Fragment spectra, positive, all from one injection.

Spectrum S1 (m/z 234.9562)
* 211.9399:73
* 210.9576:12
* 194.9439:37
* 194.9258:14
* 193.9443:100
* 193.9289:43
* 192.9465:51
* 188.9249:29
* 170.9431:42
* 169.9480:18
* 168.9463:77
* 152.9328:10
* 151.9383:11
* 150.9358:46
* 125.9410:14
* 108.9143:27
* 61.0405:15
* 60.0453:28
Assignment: Reads as inorganic or metal-containing ion. Estimated probability 0.80. It comes off at 6.1 min.

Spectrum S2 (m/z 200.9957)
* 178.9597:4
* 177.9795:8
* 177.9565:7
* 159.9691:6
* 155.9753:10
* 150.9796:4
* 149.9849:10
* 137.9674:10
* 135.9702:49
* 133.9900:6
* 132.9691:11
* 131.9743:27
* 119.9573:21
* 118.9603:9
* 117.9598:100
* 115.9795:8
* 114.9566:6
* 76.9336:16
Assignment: Reads as inorganic or metal-containing ion. Estimated probability 0.80. It comes off at 6.1 min.

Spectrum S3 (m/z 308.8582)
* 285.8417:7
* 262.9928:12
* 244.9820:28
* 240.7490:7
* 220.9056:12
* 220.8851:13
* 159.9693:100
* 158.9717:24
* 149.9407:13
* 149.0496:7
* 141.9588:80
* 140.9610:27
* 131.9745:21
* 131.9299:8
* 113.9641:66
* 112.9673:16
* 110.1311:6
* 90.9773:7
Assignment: Reads as inorganic or metal-containing ion. Estimated probability 0.80. It comes off at 6.1 min.

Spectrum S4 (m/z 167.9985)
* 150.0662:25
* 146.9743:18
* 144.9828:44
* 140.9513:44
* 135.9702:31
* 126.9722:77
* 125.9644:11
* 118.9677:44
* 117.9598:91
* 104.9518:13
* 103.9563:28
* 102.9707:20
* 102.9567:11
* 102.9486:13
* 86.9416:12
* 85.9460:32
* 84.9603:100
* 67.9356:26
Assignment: Reads as inorganic or metal-containing ion. Estimated probability 0.80. It comes off at 6.1 min.

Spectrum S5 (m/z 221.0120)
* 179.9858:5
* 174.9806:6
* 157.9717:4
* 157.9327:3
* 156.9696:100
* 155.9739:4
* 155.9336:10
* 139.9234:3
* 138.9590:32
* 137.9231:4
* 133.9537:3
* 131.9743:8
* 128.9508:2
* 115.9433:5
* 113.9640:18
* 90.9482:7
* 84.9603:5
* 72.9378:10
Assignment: Reads as inorganic or metal-containing ion. Estimated probability 0.80. It comes off at 6.1 min.

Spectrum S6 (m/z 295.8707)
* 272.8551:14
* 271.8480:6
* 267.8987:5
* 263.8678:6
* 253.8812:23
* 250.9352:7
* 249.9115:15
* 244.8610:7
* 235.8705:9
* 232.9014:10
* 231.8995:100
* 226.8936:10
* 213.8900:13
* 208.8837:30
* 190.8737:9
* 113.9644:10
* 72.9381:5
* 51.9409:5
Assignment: Reads as inorganic or metal-containing ion. Estimated probability 0.80. It comes off at 6.1 min.

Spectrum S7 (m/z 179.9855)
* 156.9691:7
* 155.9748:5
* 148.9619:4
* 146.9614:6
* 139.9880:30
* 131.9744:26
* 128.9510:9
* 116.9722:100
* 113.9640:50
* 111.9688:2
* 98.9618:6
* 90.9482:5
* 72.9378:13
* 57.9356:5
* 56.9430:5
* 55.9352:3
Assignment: Reads as iron adduct ion (FeC5H6N3O+). Estimated probability 0.97. It comes off at 6.1 min.

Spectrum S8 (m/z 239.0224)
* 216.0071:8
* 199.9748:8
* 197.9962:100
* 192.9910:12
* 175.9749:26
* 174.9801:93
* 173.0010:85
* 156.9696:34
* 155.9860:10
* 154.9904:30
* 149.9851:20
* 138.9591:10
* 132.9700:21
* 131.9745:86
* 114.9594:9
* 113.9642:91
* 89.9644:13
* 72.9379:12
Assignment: Reads as inorganic or metal-containing ion. Estimated probability 0.80. It comes off at 6.1 min.

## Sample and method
MS platform: Q Exactive
Sample: method: C18 RP UHPLC, Q Exactive, positive mode; run type: blank
Dataset: Lab Serum Samples 11122019
Tags: Mouse, serum
